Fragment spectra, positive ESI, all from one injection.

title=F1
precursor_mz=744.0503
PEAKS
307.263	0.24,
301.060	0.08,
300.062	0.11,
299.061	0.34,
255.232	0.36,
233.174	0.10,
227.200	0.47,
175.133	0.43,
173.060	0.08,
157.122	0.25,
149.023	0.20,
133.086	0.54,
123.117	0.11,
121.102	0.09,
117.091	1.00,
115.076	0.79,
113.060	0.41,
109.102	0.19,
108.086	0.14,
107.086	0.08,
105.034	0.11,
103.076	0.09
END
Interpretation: By mass alone: 123.117 C9H15+, 121.102 C9H13+, 117.091 C6H13O2+, 115.076 C6H11O2+, 113.060 C6H9O2+, 109.102 C8H13+, 107.086 C8H11+, 103.076 C5H11O2+. No formula scored well. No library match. Retention time: 2107 s.

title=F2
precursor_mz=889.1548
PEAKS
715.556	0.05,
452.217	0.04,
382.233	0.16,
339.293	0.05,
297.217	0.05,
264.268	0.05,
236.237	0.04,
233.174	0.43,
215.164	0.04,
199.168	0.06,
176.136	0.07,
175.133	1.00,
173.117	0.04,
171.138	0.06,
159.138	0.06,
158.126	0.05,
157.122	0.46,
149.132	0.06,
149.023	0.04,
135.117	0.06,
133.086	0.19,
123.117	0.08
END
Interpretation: By mass alone: 135.117 C10H15+, 123.117 C9H15+. No formula scored well. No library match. Retention time: 2107 s.

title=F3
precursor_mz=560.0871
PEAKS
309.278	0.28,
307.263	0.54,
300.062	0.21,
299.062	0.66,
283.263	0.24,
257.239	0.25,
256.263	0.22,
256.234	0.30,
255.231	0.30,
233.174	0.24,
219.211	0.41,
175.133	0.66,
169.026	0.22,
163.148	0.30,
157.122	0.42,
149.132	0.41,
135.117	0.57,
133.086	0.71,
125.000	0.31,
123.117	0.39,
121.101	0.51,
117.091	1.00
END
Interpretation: By mass alone: 135.117 C10H15+, 123.117 C9H15+, 121.101 C9H13+, 117.091 C6H13O2+. No formula scored well. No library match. Retention time: 2108 s.

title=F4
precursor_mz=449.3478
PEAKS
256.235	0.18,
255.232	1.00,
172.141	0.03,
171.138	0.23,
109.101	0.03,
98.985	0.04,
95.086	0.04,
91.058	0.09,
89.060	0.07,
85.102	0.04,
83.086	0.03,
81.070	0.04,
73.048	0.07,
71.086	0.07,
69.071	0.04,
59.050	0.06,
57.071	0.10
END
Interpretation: By mass alone: 89.060 C4H9O2+, 71.086 C5H11+, 59.050 C3H7O+, 57.071 C4H9+. No formula scored well. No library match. Retention time: 2113 s.

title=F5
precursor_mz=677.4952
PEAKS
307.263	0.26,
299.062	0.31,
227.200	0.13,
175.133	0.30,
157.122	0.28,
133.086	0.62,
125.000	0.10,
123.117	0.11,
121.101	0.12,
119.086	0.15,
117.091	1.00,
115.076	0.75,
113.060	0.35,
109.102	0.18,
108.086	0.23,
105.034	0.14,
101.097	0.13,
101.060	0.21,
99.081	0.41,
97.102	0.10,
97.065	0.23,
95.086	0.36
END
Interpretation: By mass alone: 123.117 C9H15+, 121.101 C9H13+, 119.086 C9H11+, 115.076 C6H11O2+, 113.060 C6H9O2+, 109.102 C8H13+, 101.097 C6H13O+, 101.060 C5H9O2+, 99.081 C6H11O+, 97.102 C7H13+, 97.065 C6H9O+, 95.086 C7H11+. No formula scored well. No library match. Retention time: 2113 s.

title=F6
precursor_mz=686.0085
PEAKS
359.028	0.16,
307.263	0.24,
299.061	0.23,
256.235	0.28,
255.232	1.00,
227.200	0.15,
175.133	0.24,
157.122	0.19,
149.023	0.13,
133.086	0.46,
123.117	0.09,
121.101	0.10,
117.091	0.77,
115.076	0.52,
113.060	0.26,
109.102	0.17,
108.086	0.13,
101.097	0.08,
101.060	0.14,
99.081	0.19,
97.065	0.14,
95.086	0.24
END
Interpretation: By mass alone: 123.117 C9H15+, 121.101 C9H13+, 117.091 C6H13O2+, 115.076 C6H11O2+, 113.060 C6H9O2+, 109.102 C8H13+, 101.097 C6H13O+, 101.060 C5H9O2+, 99.081 C6H11O+, 97.065 C6H9O+, 95.086 C7H11+. No formula scored well. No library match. Retention time: 2108 s.

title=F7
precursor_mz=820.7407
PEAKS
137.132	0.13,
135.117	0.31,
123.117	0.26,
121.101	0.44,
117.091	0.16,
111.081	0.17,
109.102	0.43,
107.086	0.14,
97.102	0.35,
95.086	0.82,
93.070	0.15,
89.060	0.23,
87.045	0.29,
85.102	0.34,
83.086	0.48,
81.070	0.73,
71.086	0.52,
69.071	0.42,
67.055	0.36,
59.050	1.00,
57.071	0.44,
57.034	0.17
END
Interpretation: By mass alone: 137.132 C10H17+, 135.117 C10H15+, 123.117 C9H15+, 121.101 C9H13+, 117.091 C6H13O2+, 111.081 C7H11O+, 109.102 C8H13+, 107.086 C8H11+, 97.102 C7H13+, 95.086 C7H11+, 93.070 C7H9+, 89.060 C4H9O2+, 87.045 C4H7O2+, 85.102 C6H13+, 83.086 C6H11+, 81.070 C6H9+, 71.086 C5H11+, 69.071 C5H9+, 67.055 C5H7+, 59.050 C3H7O+, 57.071 C4H9+, 57.034 C3H5O+. Commonly read as 89.060 (polyethylene glycol unit), though other structures fit. No formula scored well. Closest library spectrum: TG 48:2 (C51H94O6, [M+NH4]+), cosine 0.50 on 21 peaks; too weak to name it. Retention time: 2113 s.

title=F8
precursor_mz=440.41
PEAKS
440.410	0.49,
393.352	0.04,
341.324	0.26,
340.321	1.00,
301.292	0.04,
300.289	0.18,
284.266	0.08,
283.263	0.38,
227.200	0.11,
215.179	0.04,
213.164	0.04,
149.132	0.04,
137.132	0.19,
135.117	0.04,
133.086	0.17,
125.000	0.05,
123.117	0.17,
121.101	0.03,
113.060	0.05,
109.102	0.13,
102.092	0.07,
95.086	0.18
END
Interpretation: By mass alone: 137.132 C10H17+, 123.117 C9H15+, 113.060 C6H9O2+, 109.102 C8H13+, 102.092 C5H12NO+, 95.086 C7H11+. No formula scored well. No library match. Retention time: 2108 s.

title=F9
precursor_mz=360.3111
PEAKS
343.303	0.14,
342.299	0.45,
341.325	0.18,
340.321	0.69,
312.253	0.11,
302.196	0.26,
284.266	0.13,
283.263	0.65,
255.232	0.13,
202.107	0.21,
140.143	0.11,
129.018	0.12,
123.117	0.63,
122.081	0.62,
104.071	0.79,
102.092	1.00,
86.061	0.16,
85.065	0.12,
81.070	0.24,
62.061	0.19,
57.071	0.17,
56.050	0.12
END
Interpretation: By mass alone: 140.143 C9H18N+, 123.117 C9H15+, 122.081 C4H12NO3+, 104.071 C4H10NO2+, 102.092 C5H12NO+, 86.061 C4H8NO+, 85.065 C5H9O+, 81.070 C6H9+, 62.061 C2H8NO+, 57.071 C4H9+, 56.050 C3H6N+. No formula scored well. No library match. Retention time: 2112 s.

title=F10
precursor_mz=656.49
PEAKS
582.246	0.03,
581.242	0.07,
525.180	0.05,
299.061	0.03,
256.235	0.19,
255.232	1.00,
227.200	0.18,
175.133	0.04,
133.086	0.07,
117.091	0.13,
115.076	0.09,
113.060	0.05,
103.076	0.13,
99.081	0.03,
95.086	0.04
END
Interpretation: By mass alone: 117.091 C6H13O2+, 115.076 C6H11O2+, 103.076 C5H11O2+. No formula scored well. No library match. Retention time: 2110 s.

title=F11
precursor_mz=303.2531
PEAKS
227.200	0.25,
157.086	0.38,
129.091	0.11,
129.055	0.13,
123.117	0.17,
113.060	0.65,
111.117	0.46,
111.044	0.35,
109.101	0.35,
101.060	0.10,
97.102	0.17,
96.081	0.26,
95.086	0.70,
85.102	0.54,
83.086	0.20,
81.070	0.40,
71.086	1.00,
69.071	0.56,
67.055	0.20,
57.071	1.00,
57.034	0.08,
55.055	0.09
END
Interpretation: By mass alone: 111.117 C8H15+, 101.060 C5H9O2+, 97.102 C7H13+, 96.081 C6H10N+, 95.086 C7H11+, 85.102 C6H13+, 83.086 C6H11+, 81.070 C6H9+, 71.086 C5H11+, 69.071 C5H9+, 67.055 C5H7+, 57.071 C4H9+, 57.034 C3H5O+, 55.055 C4H7+. No formula scored well. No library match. Retention time: 2114 s.

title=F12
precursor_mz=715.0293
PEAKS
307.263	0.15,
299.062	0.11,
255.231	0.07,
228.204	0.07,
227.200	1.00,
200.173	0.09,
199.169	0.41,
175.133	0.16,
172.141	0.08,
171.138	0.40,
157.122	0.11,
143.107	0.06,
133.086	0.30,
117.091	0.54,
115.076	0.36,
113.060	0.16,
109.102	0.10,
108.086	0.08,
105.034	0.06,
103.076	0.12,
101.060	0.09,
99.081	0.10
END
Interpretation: By mass alone: 117.091 C6H13O2+, 115.076 C6H11O2+, 113.060 C6H9O2+, 109.102 C8H13+, 103.076 C5H11O2+, 101.060 C5H9O2+, 99.081 C6H11O+. No formula scored well. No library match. Retention time: 2107 s.

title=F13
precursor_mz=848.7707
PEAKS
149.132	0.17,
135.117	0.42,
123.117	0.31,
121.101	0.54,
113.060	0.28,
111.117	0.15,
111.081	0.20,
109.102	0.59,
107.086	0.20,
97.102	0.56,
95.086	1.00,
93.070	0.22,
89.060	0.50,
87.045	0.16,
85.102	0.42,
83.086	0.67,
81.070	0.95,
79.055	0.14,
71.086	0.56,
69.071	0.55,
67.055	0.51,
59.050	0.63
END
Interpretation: By mass alone: 149.132 C11H17+, 135.117 C10H15+, 123.117 C9H15+, 121.101 C9H13+, 113.060 C6H9O2+, 111.117 C8H15+, 111.081 C7H11O+, 109.102 C8H13+, 107.086 C8H11+, 97.102 C7H13+, 95.086 C7H11+, 93.070 C7H9+, 89.060 C4H9O2+, 87.045 C4H7O2+, 85.102 C6H13+, 83.086 C6H11+, 81.070 C6H9+, 79.055 C6H7+, 71.086 C5H11+, 69.071 C5H9+, 67.055 C5H7+, 59.050 C3H7O+. Commonly read as 89.060 (polyethylene glycol unit), though other structures fit. No formula scored well. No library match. Retention time: 2112 s.

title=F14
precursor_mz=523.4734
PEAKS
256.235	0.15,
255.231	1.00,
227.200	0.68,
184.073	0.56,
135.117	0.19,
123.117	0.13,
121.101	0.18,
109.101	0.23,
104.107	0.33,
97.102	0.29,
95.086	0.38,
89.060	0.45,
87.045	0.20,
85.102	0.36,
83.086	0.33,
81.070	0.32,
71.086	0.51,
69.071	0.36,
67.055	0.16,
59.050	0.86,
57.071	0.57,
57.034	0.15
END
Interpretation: By mass alone: 135.117 C10H15+, 123.117 C9H15+, 121.101 C9H13+, 109.101 C8H13+, 104.107 C5H14NO+, 97.102 C7H13+, 95.086 C7H11+, 89.060 C4H9O2+, 87.045 C4H7O2+, 85.102 C6H13+, 83.086 C6H11+, 81.070 C6H9+, 71.086 C5H11+, 69.071 C5H9+, 67.055 C5H7+, 59.050 C3H7O+, 57.071 C4H9+, 57.034 C3H5O+. Commonly read as 104.107 (choline), 89.060 (polyethylene glycol unit), though other structures fit. No formula scored well. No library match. Retention time: 2111 s.

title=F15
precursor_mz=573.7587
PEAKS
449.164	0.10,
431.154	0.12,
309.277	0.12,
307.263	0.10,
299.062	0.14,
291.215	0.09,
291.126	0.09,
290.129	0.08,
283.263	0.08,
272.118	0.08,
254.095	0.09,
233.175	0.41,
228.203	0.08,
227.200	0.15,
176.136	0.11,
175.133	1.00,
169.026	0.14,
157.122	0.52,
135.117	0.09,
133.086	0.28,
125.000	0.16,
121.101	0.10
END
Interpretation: By mass alone: 135.117 C10H15+, 121.101 C9H13+. No formula scored well. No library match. Retention time: 2112 s.

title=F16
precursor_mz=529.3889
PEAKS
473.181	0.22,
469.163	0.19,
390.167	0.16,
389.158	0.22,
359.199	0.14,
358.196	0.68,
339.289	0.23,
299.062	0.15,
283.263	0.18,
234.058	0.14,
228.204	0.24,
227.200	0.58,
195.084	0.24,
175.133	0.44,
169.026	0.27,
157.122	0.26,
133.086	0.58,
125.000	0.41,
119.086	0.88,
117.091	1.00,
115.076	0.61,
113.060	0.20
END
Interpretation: By mass alone: 119.086 C9H11+, 117.091 C6H13O2+, 115.076 C6H11O2+, 113.060 C6H9O2+. No formula scored well. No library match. Retention time: 2107 s.

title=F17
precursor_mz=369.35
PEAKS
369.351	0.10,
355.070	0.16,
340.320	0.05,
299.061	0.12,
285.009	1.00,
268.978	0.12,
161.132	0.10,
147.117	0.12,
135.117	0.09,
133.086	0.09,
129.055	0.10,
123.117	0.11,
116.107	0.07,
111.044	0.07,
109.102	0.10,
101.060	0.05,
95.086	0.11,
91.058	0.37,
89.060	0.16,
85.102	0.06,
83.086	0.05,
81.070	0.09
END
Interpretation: By mass alone: 135.117 C10H15+, 123.117 C9H15+, 116.107 C6H14NO+, 111.044 C6H7O2+, 109.102 C8H13+, 101.060 C5H9O2+, 95.086 C7H11+, 89.060 C4H9O2+, 85.102 C6H13+, 83.086 C6H11+, 81.070 C6H9+. Commonly read as 89.060 (polyethylene glycol unit), though other structures fit. No formula scored well. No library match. Retention time: 2108 s.

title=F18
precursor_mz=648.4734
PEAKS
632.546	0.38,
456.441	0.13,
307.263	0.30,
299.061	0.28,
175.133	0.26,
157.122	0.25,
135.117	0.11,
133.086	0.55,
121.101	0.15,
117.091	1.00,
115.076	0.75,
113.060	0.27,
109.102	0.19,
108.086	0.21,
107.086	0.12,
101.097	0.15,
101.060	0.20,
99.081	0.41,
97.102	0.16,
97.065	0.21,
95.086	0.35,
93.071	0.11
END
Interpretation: By mass alone: 135.117 C10H15+, 121.101 C9H13+, 117.091 C6H13O2+, 115.076 C6H11O2+, 113.060 C6H9O2+, 109.102 C8H13+, 107.086 C8H11+, 101.097 C6H13O+, 101.060 C5H9O2+, 99.081 C6H11O+, 97.102 C7H13+, 97.065 C6H9O+, 95.086 C7H11+, 93.071 C7H9+. No formula scored well. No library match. Retention time: 2110 s.

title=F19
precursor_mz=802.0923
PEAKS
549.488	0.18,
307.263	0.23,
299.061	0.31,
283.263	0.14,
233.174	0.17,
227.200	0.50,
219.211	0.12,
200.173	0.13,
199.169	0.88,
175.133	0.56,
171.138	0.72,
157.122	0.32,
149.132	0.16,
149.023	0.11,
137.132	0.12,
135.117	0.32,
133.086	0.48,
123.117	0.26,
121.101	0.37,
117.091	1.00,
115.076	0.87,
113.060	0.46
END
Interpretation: By mass alone: 135.117 C10H15+, 123.117 C9H15+, 121.101 C9H13+, 117.091 C6H13O2+, 115.076 C6H11O2+, 113.060 C6H9O2+. No formula scored well. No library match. Retention time: 2108 s.

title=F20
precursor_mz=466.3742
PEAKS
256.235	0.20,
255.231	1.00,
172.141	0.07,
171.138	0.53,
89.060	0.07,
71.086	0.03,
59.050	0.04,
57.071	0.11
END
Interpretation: By mass alone: 89.060 C4H9O2+, 57.071 C4H9+. No formula scored well. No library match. Retention time: 2109 s.

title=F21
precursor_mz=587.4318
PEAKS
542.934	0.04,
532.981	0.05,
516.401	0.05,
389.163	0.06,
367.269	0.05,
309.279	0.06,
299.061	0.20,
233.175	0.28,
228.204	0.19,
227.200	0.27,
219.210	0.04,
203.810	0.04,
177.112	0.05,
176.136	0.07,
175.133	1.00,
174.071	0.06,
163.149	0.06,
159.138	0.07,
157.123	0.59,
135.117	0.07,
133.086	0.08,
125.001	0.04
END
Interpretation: By mass alone: 163.149 C12H19+, 135.117 C10H15+. No formula scored well. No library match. Retention time: 2111 s.

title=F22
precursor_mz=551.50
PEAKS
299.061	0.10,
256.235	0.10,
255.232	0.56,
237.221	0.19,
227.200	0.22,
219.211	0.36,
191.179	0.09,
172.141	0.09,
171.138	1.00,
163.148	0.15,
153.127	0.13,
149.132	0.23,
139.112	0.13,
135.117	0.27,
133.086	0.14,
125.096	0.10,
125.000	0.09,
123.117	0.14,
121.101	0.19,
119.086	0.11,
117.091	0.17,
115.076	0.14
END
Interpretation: By mass alone: 149.132 C11H17+, 135.117 C10H15+, 123.117 C9H15+, 121.101 C9H13+, 119.086 C9H11+, 117.091 C6H13O2+, 115.076 C6H11O2+. No formula scored well. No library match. Retention time: 2107 s.

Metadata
Organism or sample type: Theonella swinhoei
Mass spectrometer: Q Exactive
Preparation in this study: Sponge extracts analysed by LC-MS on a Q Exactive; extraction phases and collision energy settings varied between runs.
Study: Theonella swinhoei (white chemotype)
